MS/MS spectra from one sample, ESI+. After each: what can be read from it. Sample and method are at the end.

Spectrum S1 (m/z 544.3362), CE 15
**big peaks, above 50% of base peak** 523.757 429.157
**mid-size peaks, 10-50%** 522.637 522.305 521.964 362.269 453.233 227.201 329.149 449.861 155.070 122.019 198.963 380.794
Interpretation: Ion formula C26H52NNaO7P+; adduct and structure open. A better scan would help confirm this. Much of the strong signal is not assigned to this ion. tR 8.8 min.

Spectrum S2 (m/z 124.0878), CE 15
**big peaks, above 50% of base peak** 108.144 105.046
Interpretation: Ion formula C6H10N3+; adduct and structure open. A better scan would help confirm this. Much of the strong signal is not assigned to this ion. tR 8.9 min.

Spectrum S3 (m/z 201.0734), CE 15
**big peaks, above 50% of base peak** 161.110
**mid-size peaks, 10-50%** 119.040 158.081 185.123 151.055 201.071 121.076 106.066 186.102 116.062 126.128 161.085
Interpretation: Small ions: 106.066 C7H8N+. The spectrum may be mixed. tR 10.2 min.

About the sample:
MS platform: Waters SYNAPT G2-S
